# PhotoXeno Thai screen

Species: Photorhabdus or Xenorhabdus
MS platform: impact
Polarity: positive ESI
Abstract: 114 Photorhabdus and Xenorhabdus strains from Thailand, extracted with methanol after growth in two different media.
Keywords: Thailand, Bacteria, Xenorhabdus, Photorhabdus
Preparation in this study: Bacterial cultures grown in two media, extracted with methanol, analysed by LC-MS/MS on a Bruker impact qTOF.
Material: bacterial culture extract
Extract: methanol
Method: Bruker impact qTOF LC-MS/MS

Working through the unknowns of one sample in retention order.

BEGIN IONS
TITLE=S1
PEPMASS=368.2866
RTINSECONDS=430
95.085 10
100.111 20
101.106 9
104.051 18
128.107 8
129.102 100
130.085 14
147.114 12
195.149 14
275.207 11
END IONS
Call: Small ions: 101.106 C5H13N2+, 100.111 C6H14N+. Ranked ion formulas (unconfirmed): C20H38N3O3+, score 0.21.

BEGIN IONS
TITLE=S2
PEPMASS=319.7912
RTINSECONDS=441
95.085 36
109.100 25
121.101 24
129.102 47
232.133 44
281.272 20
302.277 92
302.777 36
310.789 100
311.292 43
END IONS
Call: Not annotated.

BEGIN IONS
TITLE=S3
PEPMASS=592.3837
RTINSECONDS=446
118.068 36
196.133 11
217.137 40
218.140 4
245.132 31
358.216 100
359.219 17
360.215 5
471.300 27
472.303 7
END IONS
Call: Tentatively CSCCC(C(=O)N(C)C(C(=O)N(C)C(C(=O)NCCc1ccccc1)C(C)C)C(C)C)N(C)C(=O)C(N)C(C)C or a related isomer (C31H53N5O4S, [M+H]+).
Annotated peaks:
118.068: C5H12NS+
196.133: C11H18NO2+
217.137: C10H21N2OS+
Candidates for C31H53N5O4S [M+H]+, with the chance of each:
CSCCC(C(=O)N(C)C(C(=O)N(C)C(C(=O)NCCc1ccccc1)C(C)C)C(C)C)N(C)C(=O)C(N)C(C)C, p=0.10
not listed, p=0.90

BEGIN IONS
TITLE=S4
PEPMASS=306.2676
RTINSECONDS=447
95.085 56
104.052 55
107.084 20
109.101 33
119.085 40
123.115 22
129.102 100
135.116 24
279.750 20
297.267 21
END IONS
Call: No annotation.

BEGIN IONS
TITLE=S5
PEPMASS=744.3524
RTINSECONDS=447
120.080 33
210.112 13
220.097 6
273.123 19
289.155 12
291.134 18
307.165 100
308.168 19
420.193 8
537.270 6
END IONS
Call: Unknown.

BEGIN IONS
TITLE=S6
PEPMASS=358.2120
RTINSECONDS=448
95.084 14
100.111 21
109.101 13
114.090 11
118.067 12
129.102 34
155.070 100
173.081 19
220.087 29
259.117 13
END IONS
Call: Small ions: 109.101 C8H13+, 100.111 C6H14N+.

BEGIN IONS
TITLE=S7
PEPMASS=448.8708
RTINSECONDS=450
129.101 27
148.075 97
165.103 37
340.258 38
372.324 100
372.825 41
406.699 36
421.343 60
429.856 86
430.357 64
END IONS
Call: No annotation.

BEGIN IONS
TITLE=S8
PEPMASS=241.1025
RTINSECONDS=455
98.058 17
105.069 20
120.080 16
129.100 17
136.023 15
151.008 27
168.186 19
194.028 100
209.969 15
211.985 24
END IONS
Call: No confident match or formula.
